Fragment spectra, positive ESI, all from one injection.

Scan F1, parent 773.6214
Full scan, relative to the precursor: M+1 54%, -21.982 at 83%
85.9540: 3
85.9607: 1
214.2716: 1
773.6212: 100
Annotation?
Best ion formula, uncertain: C53H82NaO2+. This ion alone may not settle the call. Eluted at 8.7 min. Collision energy 30.

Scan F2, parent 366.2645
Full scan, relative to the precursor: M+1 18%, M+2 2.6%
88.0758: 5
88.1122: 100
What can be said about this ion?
Best ion formula, uncertain: C21H36NO4+. Estimated probability 0.76. Eluted at 9.1 min. Collision energy 30.
Peaks:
  88.0758 C4H10NO+
  88.1122 C5H14N+

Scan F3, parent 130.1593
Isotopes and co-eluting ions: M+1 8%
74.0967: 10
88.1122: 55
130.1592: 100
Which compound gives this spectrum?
Composition C8H20N+; not identified further. Likely class: Organonitrogen compounds. Estimated probability 1.00. Eluted at 9.0 min. Collision energy 30.
Peaks:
  74.0967 C4H12N+ (loss of C4H8)
  88.1122 C5H14N+ (loss of C3H6)
  130.1592 C8H20N+ precursor

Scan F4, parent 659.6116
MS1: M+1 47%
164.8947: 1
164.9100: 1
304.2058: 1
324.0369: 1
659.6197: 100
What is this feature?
Likely inorganic or metal-containing ion. Estimated probability 0.80. Eluted at 8.8 min. Collision energy 30.

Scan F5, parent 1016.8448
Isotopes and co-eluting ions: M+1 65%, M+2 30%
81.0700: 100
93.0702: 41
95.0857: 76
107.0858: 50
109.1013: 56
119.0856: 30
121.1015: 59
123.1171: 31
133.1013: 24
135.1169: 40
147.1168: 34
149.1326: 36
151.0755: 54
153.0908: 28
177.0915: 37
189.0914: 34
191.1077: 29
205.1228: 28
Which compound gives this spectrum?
By mass alone: 151.0755 C9H11O2+, 149.1326 C11H17+, 147.1168 C11H15+, 135.1169 C10H15+, 133.1013 C10H13+, 123.1171 C9H15+, 121.1015 C9H13+, 119.0856 C9H11+, 109.1013 C8H13+, 107.0858 C8H11+, 95.0857 C7H11+, 93.0702 C7H9+, 81.0700 C6H9+. No formula scored well. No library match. Eluted at 9.0 min. Collision energy 30.

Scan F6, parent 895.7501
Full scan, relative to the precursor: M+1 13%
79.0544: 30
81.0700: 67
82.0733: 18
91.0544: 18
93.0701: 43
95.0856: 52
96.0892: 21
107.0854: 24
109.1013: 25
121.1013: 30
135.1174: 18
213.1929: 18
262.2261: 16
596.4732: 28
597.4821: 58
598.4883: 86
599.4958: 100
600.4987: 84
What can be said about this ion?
By mass alone: 135.1174 C10H15+, 121.1013 C9H13+, 109.1013 C8H13+, 107.0854 C8H11+, 95.0856 C7H11+, 93.0701 C7H9+, 91.0544 C7H7+, 81.0700 C6H9+, 79.0544 C6H7+. No formula scored well. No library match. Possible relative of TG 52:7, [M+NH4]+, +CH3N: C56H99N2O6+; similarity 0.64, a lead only. Eluted at 8.9 min. Collision energy 30.

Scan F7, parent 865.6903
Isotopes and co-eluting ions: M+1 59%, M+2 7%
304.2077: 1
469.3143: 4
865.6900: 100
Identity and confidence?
Likely CCCCCCCCCCCCCCCCCC(=O)OCC1OC(OC2CCC3(C)C(=CCC4C3CCC3(C)C(C(C)CCC(CC)C(C)C)CCC43)C2)C(O)C(O)C1O or a close isomer (C53H94O7, [M+Na]+). This ion alone may not settle the call. Estimated probability 0.85. Eluted at 8.8 min. Collision energy 30.
Peaks:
  469.3143 C24H46NaO7+
  865.6900 C53H94NaO7+ precursor

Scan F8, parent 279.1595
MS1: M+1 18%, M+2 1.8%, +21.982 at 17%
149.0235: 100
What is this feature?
Tentatively Dibutyl phthalate, CCCCOC(=O)c1ccccc1C(=O)OCCCC or a related isomer (C16H22O4, [M+H]+). Likely class: Benzene and substituted derivatives. Estimated probability 0.61. Eluted at 9.0 min. Collision energy 30.
Peaks:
  149.0235 C8H5O3+ (loss of C8H18O)
Structure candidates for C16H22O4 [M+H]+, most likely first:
  Dibutyl phthalate, CCCCOC(=O)c1ccccc1C(=O)OCCCC, p=48%
  Diisobutyl phthalate, CC(C)COC(=O)c1ccccc1C(=O)OCC(C)C, p=6%
  Octyl hydrogen phthalate, CCCCCCCCOC(=O)c1ccccc1C(=O)O, p=5%
  Butyl isobutyl phthalate, CCCCOC(=O)c1ccccc1C(=O)OCC(C)C, p=3%
  none of these, p=38%

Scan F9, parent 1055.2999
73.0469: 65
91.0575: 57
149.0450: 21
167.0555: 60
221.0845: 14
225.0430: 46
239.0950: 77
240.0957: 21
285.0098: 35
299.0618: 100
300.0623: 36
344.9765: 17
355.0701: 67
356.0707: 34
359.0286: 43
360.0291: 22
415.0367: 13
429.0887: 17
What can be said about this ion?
Likely siloxane background ion. Estimated probability 0.95. Eluted at 8.8 min. Collision energy 30.

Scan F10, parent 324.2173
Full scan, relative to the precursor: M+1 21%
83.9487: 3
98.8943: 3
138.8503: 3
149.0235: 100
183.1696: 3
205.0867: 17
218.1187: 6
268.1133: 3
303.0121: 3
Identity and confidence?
Tentatively 2-O-(3-methylbutyl) 1-O-pentyl benzene-1,2-dicarboxylate, CCCCCOC(=O)c1ccccc1C(=O)OCCC(C)C or a related isomer (C18H26O4, [M+NH4]+). Likely class: Benzene and substituted derivatives. Estimated probability 0.51. Eluted at 9.0 min. Collision energy 30.
Peaks:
  149.0235 C8H5O3+ (loss of C10H25NO)

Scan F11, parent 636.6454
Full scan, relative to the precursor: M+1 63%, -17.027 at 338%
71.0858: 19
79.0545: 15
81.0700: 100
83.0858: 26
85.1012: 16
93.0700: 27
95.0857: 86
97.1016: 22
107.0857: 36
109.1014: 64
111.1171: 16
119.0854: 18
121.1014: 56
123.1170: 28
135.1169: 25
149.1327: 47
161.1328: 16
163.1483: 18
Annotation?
Best ion formula, uncertain: C45H82N+. This ion alone may not settle the call. Estimated probability 0.75. Eluted at 8.8 min. Collision energy 30.
Peaks:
  71.0858 C5H11+
  79.0545 C6H7+
  81.0700 C6H9+
  83.0858 C6H11+
  85.1012 C6H13+
  93.0700 C7H9+
  95.0857 C7H11+
  97.1016 C7H13+
  107.0857 C8H11+
  109.1014 C8H13+
  111.1171 C8H15+
  119.0854 C9H11+
  121.1014 C9H13+
  123.1170 C9H15+
  135.1169 C10H15+
  149.1327 C11H17+
  161.1328 C12H17+
  163.1483 C12H19+

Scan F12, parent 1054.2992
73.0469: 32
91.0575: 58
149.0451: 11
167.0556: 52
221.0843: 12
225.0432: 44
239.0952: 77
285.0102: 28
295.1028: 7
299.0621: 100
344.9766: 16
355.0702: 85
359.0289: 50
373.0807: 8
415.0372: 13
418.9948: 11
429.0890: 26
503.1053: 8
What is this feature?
Likely siloxane background ion. Estimated probability 0.95. Eluted at 9.0 min. Collision energy 30.

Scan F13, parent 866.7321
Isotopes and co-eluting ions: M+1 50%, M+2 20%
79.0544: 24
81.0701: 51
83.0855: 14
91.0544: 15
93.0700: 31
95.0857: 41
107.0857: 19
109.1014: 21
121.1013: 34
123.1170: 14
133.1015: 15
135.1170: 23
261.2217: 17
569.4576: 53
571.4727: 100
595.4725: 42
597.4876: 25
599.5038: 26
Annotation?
By mass alone: 135.1170 C10H15+, 133.1015 C10H13+, 123.1170 C9H15+, 121.1013 C9H13+, 109.1014 C8H13+, 107.0857 C8H11+, 95.0857 C7H11+, 93.0700 C7H9+, 91.0544 C7H7+, 83.0855 C6H11+, 81.0701 C6H9+, 79.0544 C6H7+. No formula scored well. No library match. Eluted at 8.9 min. Collision energy 30.

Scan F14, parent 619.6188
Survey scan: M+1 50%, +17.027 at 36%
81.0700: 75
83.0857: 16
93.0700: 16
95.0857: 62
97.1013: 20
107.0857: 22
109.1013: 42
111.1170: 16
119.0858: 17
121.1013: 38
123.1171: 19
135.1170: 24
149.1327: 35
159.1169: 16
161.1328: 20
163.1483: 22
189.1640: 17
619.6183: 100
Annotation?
Tentative formulas, best first: C45H79+ 0.51. The first would be C45H78 as [M+H]+. Under C45H79+: fragment formulas: 189.1640 C14H21+, 163.1483 C12H19+, 161.1328 C12H17+, 159.1169 C12H15+, 149.1327 C11H17+, 135.1170 C10H15+, 123.1171 C9H15+, 121.1013 C9H13+, 119.0858 C9H11+, 111.1170 C8H15+, 109.1013 C8H13+, 107.0857 C8H11+, 97.1013 C7H13+, 95.0857 C7H11+, 93.0700 C7H9+, 83.0857 C6H11+, 81.0700 C6H9+. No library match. Eluted at 8.8 min. Collision energy 30.

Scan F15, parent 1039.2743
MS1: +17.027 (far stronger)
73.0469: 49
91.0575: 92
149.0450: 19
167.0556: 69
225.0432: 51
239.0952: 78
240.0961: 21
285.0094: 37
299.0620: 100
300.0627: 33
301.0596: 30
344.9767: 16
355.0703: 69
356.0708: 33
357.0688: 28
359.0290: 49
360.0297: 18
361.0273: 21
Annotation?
Likely siloxane background ion. Estimated probability 0.95. Eluted at 8.9 min. Collision energy 30.

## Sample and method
Organism or sample type: Arabidopsis thaliana
Mass spectrometer: Thermo Q Exactive HF hybrid Orbitrap
Sample metadata: material: plant tissue; method: lipidomics, CSH C18, positive mode
Study: Arabidopsis Nit1 knockout metabolomics
Accession: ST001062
